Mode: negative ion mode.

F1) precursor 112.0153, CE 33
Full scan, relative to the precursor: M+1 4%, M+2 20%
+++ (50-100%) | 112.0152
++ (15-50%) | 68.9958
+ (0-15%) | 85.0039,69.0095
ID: Ion C3H2N3O2-, likely [M-H]- of C3H3N3O2; structure open. Elutes at 12.7 min.

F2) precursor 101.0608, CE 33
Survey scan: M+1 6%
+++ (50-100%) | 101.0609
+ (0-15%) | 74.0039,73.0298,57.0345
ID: Ion C5H9O2-, likely [M-H]- of C5H10O2; structure open. (p = 0.75). Elutes at 12.6 min.
Assigned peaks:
57.0345 = C3H5O- loss of C2H4O
73.0298 = C3H5O2- loss of C2H4
101.0609 = C5H9O2- precursor
Possible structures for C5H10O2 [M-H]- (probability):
isovalerate, CC(C)CC(=O)O, p=23%
2-methylbutanoate, CCC(C)C(=O)O, p=14%
none of these, p=63%

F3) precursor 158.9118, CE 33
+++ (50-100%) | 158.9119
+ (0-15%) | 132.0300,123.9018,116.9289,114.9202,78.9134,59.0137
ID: Likely inorganic or metal-containing ion. (p = 0.80). Elutes at 12.6 min.

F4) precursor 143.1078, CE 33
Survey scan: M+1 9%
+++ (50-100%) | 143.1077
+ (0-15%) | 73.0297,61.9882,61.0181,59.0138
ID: Ion formula C8H15O2-; adduct and structure open. Elutes at 12.6 min.

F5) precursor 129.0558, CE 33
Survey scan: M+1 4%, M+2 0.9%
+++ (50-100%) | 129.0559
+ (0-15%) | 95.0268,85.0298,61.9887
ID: Best ion formula, uncertain: C6H9O3-. Elutes at 12.6 min.

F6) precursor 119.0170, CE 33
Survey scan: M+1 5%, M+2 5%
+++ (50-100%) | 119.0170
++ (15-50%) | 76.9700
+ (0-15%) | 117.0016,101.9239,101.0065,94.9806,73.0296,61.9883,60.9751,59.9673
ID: Likely inorganic or metal-containing ion. (p = 0.80). Elutes at 12.7 min.

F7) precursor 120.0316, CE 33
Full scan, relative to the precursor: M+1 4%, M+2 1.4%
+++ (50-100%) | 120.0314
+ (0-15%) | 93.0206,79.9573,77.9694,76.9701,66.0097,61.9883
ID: Ion formula C4H2N5-; adduct and structure open. Elutes at 12.7 min.

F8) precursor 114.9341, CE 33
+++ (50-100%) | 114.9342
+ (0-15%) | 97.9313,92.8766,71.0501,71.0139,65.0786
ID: Not annotated. The spectrum may be mixed. Elutes at 12.7 min.

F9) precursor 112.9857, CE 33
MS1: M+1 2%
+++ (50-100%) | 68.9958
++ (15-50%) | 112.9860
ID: Tentatively Trifluoroacetic acid, O=C(O)C(F)(F)F or a related isomer (C2HF3O2, [M-H]-). Class: Carboxylic acids and derivatives. (p = 0.52). Elutes at 12.6 min.
Assigned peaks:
68.9958 = CF3- loss of CO2
112.9860 = C2F3O2- precursor
Possible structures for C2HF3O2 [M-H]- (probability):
Trifluoroacetic acid, O=C(O)C(F)(F)F, p=48%
none of these, p=52%

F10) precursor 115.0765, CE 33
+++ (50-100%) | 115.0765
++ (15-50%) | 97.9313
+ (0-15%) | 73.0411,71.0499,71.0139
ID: Ion C6H11O2-, likely [M-H]- of C6H12O2; structure open. The spectrum may be mixed. Elutes at 12.7 min.

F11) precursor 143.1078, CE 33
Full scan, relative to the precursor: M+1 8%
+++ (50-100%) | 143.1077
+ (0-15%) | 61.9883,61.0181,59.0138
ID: Ion formula C8H15O2-; adduct and structure open. Elutes at 12.7 min.

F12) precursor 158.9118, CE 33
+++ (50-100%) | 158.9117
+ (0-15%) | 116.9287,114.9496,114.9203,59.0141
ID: Likely inorganic or metal-containing ion. (p = 0.80). Elutes at 12.7 min.

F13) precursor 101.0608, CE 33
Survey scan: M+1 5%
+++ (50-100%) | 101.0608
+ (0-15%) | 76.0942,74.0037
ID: Ion formula C5H9O2-; adduct and structure open. This scan alone may not settle the call. Elutes at 12.7 min.

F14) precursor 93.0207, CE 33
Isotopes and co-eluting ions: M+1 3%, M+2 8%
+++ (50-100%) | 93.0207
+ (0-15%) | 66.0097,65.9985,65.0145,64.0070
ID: Ion C3HN4-, likely [M-H]- of C3H2N4; structure open. Elutes at 12.6 min.

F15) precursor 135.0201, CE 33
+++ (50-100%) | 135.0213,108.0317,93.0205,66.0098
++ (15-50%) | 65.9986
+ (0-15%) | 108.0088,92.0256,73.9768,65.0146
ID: Best ion formula, uncertain: C6H3N2O2-. The spectrum may be mixed. Elutes at 12.6 min.

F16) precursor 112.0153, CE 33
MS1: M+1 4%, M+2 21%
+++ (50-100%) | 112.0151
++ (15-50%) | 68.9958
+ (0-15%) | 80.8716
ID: Best ion formula, uncertain: C3H2N3O2-. Elutes at 12.6 min.

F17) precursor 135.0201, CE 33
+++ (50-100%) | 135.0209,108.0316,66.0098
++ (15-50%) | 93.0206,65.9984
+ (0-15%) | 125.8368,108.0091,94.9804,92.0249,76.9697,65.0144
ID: Best ion formula, uncertain: C6H3N2O2-. The spectrum may be mixed. Elutes at 12.5 min.

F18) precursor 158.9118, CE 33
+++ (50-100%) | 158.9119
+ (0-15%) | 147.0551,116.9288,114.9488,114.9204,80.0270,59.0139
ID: Likely inorganic or metal-containing ion. (p = 0.80). Elutes at 12.7 min.

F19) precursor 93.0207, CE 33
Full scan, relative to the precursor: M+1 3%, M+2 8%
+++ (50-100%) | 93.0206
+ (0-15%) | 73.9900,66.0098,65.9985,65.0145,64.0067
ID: Ion C3HN4-, likely [M-H]- of C3H2N4; structure open. Elutes at 12.7 min.

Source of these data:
Instrument: Thermo Orbitrap Exploris 120
Preparation in this study: 25 mg colon homogenized in cold 80% methanol, dried, reconstituted; HILIC (BEH Amide) LC on Orbitrap Exploris 120, negative ESI, m/z 70-1050; pooled QC injected every 10 runs.
Sample: run type: pooled QC; material: Colon; chromatography: HILIC; ACQUITY UPLC BEH Amide (150 x 2.1 mm, 1.7 μm)
Project: The colon tissues from TIGARf/f mice,DSS-induced TIGARf/f mice,TIGARf/fVil1-Cre mice and DSS-induced TIGARf/fVil1-Cre mice
